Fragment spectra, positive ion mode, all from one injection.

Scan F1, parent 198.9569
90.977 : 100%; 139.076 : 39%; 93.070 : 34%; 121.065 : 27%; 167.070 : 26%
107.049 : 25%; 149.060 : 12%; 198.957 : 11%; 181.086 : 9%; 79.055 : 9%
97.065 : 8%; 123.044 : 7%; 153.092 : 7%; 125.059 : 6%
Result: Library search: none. Formula: undetermined. Elutes at 0.6 min.

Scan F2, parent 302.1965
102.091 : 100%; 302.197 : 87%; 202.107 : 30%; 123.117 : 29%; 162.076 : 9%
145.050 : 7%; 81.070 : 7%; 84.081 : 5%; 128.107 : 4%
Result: Tentatively CC1(C)CC(OC(=O)CCC(=O)O)CC(C)(C)N1CCO (C15H27NO5, [M+H]+). Estimated probability 0.53. Elutes at 0.7 min.
Peaks: 81.070 C6H9+; 84.081 C5H10N+; 102.091 C5H12NO+; 123.117 C9H15+ (C6H13NO5 lost); 145.050 C6H9O4+ (C9H19NO lost); 162.076 C6H12NO4+ (C9H16O lost); 202.107 C9H16NO4+ (C6H12O lost); 302.197 precursor
Candidates for C15H27NO5 [M+H]+, with the chance of each: CC1(C)CC(OC(=O)CCC(=O)O)CC(C)(C)N1CCO, p=53%; CC1(C)CC(O)CC(C)(C)N1CCOC(=O)CCC(=O)O, p=7%; CCON1C(C)(C)CC(OC(=O)CCC(=O)O)CC1(C)C, p=3%; not listed, p=37%

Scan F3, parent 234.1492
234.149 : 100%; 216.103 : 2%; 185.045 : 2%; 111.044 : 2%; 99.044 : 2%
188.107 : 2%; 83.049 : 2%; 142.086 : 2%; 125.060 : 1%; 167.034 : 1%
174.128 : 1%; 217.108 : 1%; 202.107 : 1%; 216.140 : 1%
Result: Ion formula probably C14H20NO2+. Estimated probability 0.72. Elutes at 0.7 min.
Peaks: 83.049 C5H7O+ (C9H13NO lost); 99.044 C5H7O2+ (C9H13N lost); 111.044 C6H7O2+ (C8H13N lost); 125.060 C7H9O2+ (C7H11N lost); 142.086 C7H12NO2+ (C7H8 lost); 174.128 C12H16N+ (C2H4O2 lost); 188.107 C12H14NO+ (C2H6O lost); 234.149 precursor

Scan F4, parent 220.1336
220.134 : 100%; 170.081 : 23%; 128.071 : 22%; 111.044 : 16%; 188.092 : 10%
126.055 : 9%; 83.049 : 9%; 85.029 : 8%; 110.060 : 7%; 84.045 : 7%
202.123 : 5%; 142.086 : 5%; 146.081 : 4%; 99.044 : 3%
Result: Likely formula C13H17NO2 ([M+H]+, ion C13H18NO2+). Estimated probability 0.78. Elutes at 0.8 min.
Peaks: 83.049 C5H7O+ (C8H11NO lost); 84.045 C4H6NO+ (C9H12O lost); 85.029 C4H5O2+ (C9H13N lost); 99.044 C5H7O2+ (C8H11N lost); 110.060 C6H8NO+ (C7H10O lost); 111.044 C6H7O2+ (C7H11N lost); 126.055 C6H8NO2+ (C7H10 lost); 128.071 C6H10NO2+ (C7H8 lost); 142.086 C7H12NO2+ (C6H6 lost); 202.123 C13H16NO+ (H2O lost); 220.134 precursor

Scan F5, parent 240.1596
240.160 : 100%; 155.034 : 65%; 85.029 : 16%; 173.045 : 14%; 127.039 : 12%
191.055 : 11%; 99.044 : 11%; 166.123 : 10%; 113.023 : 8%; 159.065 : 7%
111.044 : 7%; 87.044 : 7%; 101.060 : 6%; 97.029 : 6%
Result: Ion formula probably C13H22NO3+. A better scan would help confirm this. Elutes at 1.0 min.

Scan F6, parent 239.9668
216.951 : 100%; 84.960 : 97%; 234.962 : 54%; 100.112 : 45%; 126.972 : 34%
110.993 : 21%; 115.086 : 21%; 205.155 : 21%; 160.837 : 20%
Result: Reads as inorganic or metal-containing ion. Estimated probability 0.80. Elutes at 0.6 min.

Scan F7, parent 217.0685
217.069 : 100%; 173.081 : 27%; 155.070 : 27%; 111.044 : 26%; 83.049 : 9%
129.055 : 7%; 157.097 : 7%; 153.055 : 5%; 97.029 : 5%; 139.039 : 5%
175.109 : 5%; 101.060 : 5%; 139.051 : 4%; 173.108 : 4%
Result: Ion formula C7H14NaO6+; adduct and structure open. A better scan would help confirm this. Elutes at 0.8 min.

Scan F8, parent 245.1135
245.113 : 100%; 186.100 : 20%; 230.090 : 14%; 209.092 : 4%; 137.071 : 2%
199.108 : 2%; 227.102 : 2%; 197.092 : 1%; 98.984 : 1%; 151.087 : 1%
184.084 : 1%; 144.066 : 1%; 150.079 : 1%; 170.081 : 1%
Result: [M+H]+ of C10H16N2O5, probably Palythine, COC1=C(NCC(=O)O)CC(O)(CO)CC1=N. Likely class: Carboxylic acids and derivatives. Estimated probability 0.78. Elutes at 0.8 min.
Peaks: 137.071 C7H9N2O+ (C3H8O4 lost); 144.066 C6H10NO3+ (C4H7NO2 lost); 151.087 C8H11N2O+ (C2H6O4 lost); 170.081 C8H12NO3+ (C2H5NO2 lost); 197.092 C9H13N2O3+ (CH4O2 lost); 199.108 C9H15N2O3+ (CH2O2 lost); 209.092 C10H13N2O3+ (2 H2O lost); 230.090 C9H14N2O5+•; 245.113 precursor
Candidates for C10H16N2O5 [M+H]+, with the chance of each: Palythine, COC1=C(NCC(=O)O)CC(O)(CO)CC1=N, p=78%; not listed, p=22%

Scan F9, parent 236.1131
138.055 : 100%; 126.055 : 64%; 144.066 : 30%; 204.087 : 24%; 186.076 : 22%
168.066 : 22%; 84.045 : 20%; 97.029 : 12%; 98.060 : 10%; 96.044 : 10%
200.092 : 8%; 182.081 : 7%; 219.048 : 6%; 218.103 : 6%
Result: [M+H]+ of C9H17NO6; probably Methyl 2-acetamido-2-deoxy-glucopyranoside, COC1OC(CO)C(O)C(O)C1NC(C)=O or a near isomer. Estimated probability 0.78. Elutes at 0.9 min.
Peaks: 84.045 C4H6NO+ (C5H12O5 lost); 96.044 C5H6NO+ (C4H12O5 lost); 97.029 C5H5O2+ (C4H13NO4 lost); 98.060 C5H8NO+ (C4H10O5 lost); 126.055 C6H8NO2+ (C3H10O4 lost); 138.055 C7H8NO2+ (C2H10O4 lost); 144.066 C6H10NO3+ (C3H8O3 lost); 168.066 C8H10NO3+ (CH8O3 lost); 182.081 C9H12NO3+ (3 H2O lost); 186.076 C8H12NO4+ (CH6O2 lost); 200.092 C9H14NO4+ (2 H2O lost); 204.087 C8H14NO5+ (CH4O lost); 218.103 C9H16NO5+ (H2O lost)

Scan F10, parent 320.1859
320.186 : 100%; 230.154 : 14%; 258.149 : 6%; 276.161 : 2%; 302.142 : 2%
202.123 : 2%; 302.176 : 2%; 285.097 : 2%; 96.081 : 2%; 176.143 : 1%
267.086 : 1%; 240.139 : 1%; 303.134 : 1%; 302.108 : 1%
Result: Ion formula probably C18H26NO4+. Estimated probability 0.85. Elutes at 0.7 min.
Peaks: 96.081 C6H10N+; 176.143 C12H18N+ (C6H8O4 lost); 202.123 C13H16NO+ (C5H10O3 lost); 230.154 C15H20NO+ (C3H6O3 lost); 240.139 C16H18NO+ (C2H8O3 lost); 258.149 C16H20NO2+ (C2H6O2 lost); 302.176 C18H24NO3+ (H2O lost); 320.186 precursor

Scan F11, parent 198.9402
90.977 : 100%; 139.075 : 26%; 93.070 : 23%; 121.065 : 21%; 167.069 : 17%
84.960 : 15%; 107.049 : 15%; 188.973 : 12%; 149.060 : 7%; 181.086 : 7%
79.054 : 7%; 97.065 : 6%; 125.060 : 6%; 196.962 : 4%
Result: Reads as inorganic or metal-containing ion. A better scan would help confirm this. Estimated probability 0.78. Elutes at 0.6 min.

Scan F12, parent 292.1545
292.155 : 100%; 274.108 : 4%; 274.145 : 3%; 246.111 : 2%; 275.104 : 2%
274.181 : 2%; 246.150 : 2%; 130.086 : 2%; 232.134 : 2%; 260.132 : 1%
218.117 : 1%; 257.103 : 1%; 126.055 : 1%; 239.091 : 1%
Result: Likely formula C16H21NO4 ([M+H]+, ion C16H22NO4+). Estimated probability 0.80. Elutes at 0.7 min.
Peaks: 126.055 C6H8NO2+ (C10H14O2 lost); 130.086 C6H12NO2+ (C10H10O2 lost); 218.117 C13H16NO2+ (C3H6O2 lost); 232.134 C14H18NO2+ (C2H4O2 lost); 246.150 C15H20NO2+ (CH2O2 lost); 292.155 precursor
Candidates for C16H21NO4 [M+H]+, with the chance of each: 4-cyano-4-(3,4-dimethoxyphenyl)-5-methylhexanoic acid, COc1ccc(C(C#N)(CCC(=O)O)C(C)C)cc1OC, p=13%; not listed, p=87%

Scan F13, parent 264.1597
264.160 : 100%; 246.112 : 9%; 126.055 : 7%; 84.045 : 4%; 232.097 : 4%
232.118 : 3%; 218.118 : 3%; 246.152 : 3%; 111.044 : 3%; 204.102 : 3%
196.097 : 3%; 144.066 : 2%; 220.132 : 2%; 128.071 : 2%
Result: Ion formula probably C15H22NO3+. Estimated probability 0.76. Elutes at 0.7 min.
Peaks: 84.045 C4H6NO+ (C11H16O2 lost); 111.044 C6H7O2+ (C9H15NO lost); 126.055 C6H8NO2+ (C9H14O lost); 128.071 C6H10NO2+ (C9H12O lost); 144.066 C6H10NO3+ (C9H12 lost); 196.097 C10H14NO3+ (C5H8 lost); 204.102 C12H14NO2+ (C3H8O lost); 218.118 C13H16NO2+ (C2H6O lost); 264.160 precursor

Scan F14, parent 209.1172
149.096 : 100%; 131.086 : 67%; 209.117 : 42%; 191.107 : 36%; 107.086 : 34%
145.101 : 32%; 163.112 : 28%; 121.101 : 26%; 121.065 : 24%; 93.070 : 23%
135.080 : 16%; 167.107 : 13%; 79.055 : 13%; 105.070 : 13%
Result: Tentatively 12-hydroxyjasmonic acid, O=C(O)CC1CCC(=O)C1CC=CCCO or a related isomer (C12H18O4, [M+H-H2O]+). Estimated probability 0.64. Elutes at 0.2 min.
Peaks: 79.055 C6H7+ (C6H10O3 lost); 93.070 C7H9+ (C5H8O3 lost); 105.070 C8H9+ (C4H8O3 lost); 107.086 C8H11+ (C4H6O3 lost); 121.065 C8H9O+ (C4H8O2 lost); 121.101 C9H13+ (C3H4O3 lost); 131.086 C10H11+ (C2H6O3 lost); 135.080 C9H11O+ (C3H6O2 lost); 149.096 C10H13O+ (C2H4O2 lost); 163.112 C11H15O+ (CH2O2 lost); 167.107 C10H15O2+ (C2H2O lost); 191.107 C12H15O2+ (H2O lost); 209.117 precursor
Candidates for C12H18O4 [M+H-H2O]+, with the chance of each: 12-hydroxyjasmonic acid, O=C(O)CC1CCC(=O)C1CC=CCCO, p=11%; 4'-hydroxyjasmonic acid, CC(O)C=CCC1C(=O)CCC1CC(=O)O, p=6%; not listed, p=83%

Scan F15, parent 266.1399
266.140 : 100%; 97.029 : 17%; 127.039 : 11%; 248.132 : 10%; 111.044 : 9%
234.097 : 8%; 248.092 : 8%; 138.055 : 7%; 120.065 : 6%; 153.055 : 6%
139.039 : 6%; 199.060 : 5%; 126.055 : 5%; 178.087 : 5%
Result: Ion formula probably C14H20NO4+. A better scan would help confirm this. Estimated probability 0.61. Elutes at 0.8 min.
Peaks: 97.029 C5H5O2+ (C9H15NO2 lost); 111.044 C6H7O2+ (C8H13NO2 lost); 120.065 C4H10NO3+ (C10H10O lost); 126.055 C6H8NO2+ (C8H12O2 lost); 127.039 C6H7O3+ (C8H13NO lost); 138.055 C7H8NO2+ (C7H12O2 lost); 139.039 C7H7O3+ (C7H13NO lost); 153.055 C8H9O3+ (C6H11NO lost); 178.087 C10H12NO2+ (C4H8O2 lost); 266.140 precursor

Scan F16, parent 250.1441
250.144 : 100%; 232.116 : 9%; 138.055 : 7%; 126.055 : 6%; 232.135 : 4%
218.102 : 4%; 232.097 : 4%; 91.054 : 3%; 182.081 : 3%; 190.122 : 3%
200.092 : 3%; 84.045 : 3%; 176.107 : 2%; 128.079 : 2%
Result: Ion formula C14H20NO3+; adduct and structure open. Estimated probability 0.99. Elutes at 0.7 min.
Peaks: 84.045 C4H6NO+ (C10H14O2 lost); 91.054 C7H7+ (C7H13NO3 lost); 126.055 C6H8NO2+ (C8H12O lost); 138.055 C7H8NO2+ (C7H12O lost); 176.107 C11H14NO+ (C3H6O2 lost); 182.081 C9H12NO3+ (C5H8 lost); 190.122 C12H16NO+ (C2H4O2 lost); 250.144 precursor

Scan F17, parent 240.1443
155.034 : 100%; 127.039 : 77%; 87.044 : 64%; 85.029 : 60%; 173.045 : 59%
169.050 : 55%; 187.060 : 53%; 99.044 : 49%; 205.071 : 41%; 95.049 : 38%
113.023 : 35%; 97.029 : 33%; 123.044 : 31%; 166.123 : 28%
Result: Ion formula probably C9H22NO6+. This spectrum alone may not be enough to confirm it. Estimated probability 0.69. Elutes at 0.8 min.
Peaks: 85.029 C4H5O2+ (C5H17NO4 lost); 87.044 C4H7O2+ (C5H15NO4 lost); 95.049 C6H7O+ (C3H15NO5 lost); 97.029 C5H5O2+ (C4H17NO4 lost); 99.044 C5H7O2+ (C4H15NO4 lost); 113.023 C5H5O3+ (C4H17NO3 lost); 123.044 C7H7O2+ (C2H15NO4 lost); 127.039 C6H7O3+ (C3H15NO3 lost)
Candidates for C9H18O6 [M+NH4]+, with the chance of each: 2-(hydroxymethyl)-6-propan-2-yloxyoxane-3,4,5-triol, CC(C)OC1OC(CO)C(O)C(O)C1O, p=24%; 2-(hydroxymethyl)-6-propoxyoxane-3,4,5-triol, CCCOC1OC(CO)C(O)C(O)C1O, p=14%; not listed, p=62%

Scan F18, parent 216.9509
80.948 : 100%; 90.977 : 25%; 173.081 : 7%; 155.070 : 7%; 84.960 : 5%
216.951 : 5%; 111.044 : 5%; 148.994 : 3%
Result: Reads as inorganic or metal-containing ion. Estimated probability 0.80. Elutes at 0.6 min.

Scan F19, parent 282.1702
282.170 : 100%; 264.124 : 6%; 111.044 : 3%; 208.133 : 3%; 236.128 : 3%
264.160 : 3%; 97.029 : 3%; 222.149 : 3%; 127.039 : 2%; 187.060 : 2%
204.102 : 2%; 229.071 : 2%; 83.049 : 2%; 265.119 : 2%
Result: Ion formula C15H24NO4+; adduct and structure open. Estimated probability 0.98. Elutes at 0.7 min.
Peaks: 83.049 C5H7O+ (C10H17NO3 lost); 97.029 C5H5O2+ (C10H19NO2 lost); 111.044 C6H7O2+ (C9H17NO2 lost); 127.039 C6H7O3+ (C9H17NO lost); 204.102 C12H14NO2+ (C3H10O2 lost); 208.133 C12H18NO2+ (C3H6O2 lost); 222.149 C13H20NO2+ (C2H4O2 lost); 236.128 C13H18NO3+ (C2H6O lost); 264.160 C15H22NO3+ (H2O lost); 282.170 precursor

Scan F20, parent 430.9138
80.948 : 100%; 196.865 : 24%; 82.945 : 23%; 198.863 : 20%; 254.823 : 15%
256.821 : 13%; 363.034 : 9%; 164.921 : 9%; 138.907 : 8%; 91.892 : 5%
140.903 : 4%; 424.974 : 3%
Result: Reads as inorganic or metal-containing ion. Estimated probability 0.80. Elutes at 0.6 min.

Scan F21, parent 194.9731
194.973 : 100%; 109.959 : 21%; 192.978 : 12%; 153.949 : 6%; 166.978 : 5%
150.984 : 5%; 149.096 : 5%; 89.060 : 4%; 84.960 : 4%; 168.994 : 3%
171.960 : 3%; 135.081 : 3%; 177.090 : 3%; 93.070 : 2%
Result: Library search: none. Formula: undetermined. Neutral losses: CO to 166.978, CO2 to 150.984. Elutes at 0.6 min.

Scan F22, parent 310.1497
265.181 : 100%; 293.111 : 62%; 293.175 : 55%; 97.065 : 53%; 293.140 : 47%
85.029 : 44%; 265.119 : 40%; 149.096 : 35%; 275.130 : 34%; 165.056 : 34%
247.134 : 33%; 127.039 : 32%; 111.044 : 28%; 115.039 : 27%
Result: Ion formula C12H24NO8+; adduct and structure open. A better scan would help confirm this. Elutes at 0.9 min.

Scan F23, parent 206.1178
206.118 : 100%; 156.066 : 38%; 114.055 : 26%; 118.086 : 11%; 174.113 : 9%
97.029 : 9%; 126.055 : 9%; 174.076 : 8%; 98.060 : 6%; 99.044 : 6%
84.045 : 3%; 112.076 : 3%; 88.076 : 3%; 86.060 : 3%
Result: Ion formula probably C12H16NO2+. Estimated probability 0.81. Elutes at 1.0 min.
Peaks: 84.045 C4H6NO+ (C8H10O lost); 86.060 C4H8NO+ (C8H8O lost); 88.076 C4H10NO+ (C8H6O lost); 97.029 C5H5O2+ (C7H11N lost); 98.060 C5H8NO+ (C7H8O lost); 99.044 C5H7O2+ (C7H9N lost); 112.076 C6H10NO+ (C6H6O lost); 114.055 C5H8NO2+ (C7H8 lost); 118.086 C5H12NO2+ (C7H4 lost); 126.055 C6H8NO2+ (C6H8 lost); 206.118 precursor

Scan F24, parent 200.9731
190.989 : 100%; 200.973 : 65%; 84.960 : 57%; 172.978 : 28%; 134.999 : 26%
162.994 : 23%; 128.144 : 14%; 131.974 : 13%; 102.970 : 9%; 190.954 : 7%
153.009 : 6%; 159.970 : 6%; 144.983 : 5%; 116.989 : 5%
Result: Reads as calcium adduct ion (CaC8H3NO3+). Estimated probability 0.93. Elutes at 0.6 min.

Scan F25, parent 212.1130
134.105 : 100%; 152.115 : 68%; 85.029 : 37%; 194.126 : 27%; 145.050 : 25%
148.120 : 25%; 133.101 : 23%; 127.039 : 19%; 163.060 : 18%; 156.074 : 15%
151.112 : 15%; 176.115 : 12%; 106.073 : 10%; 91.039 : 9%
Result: Ion formula C7H18NO6+; adduct and structure open. A better scan would help confirm this. Much of the strong signal is not assigned to this ion. Elutes at 0.9 min.

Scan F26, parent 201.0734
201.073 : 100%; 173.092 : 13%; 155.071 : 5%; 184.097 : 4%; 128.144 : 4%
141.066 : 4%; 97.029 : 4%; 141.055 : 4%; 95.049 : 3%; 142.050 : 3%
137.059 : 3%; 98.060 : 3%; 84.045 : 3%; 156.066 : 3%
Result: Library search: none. Formula: undetermined. Small ions: 156.066 C7H10NO3+, 142.050 C6H8NO3+, 141.066 C6H9N2O2+, 98.060 C5H8NO+, 84.045 C4H6NO+. Elutes at 1.0 min.

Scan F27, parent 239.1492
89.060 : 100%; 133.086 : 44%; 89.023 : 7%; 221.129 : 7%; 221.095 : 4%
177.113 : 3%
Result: [M+H]+ of C10H22O6; probably pentaethylene glycol, OCCOCCOCCOCCOCCO or a near isomer. Estimated probability 0.82. Elutes at 0.7 min.
Peaks: 89.023 C3H5O3+ (C7H18O3 lost); 89.060 C4H9O2+ (C6H14O4 lost)
Candidates for C10H22O6 [M+H]+, with the chance of each: pentaethylene glycol, OCCOCCOCCOCCOCCO, p=41%; not listed, p=59%

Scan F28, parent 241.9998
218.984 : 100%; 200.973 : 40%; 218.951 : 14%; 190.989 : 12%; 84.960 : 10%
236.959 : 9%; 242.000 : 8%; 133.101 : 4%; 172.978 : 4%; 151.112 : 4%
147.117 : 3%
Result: Reads as inorganic or metal-containing ion. Estimated probability 0.80. Elutes at 0.6 min.

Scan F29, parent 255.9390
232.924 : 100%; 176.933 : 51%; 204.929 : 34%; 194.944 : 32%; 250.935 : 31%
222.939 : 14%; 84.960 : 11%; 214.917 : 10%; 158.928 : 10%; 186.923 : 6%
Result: Reads as inorganic or metal-containing ion. Estimated probability 0.80. Elutes at 0.6 min.

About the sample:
Source given for the study: Ocean Environmental Samples
Acquired on: Q Exactive
Setting: ocean, CCE P2107 cruise
Method: Q Exactive
Dataset: 220420 CCEP2107JA EnvMetabOrbi
Repository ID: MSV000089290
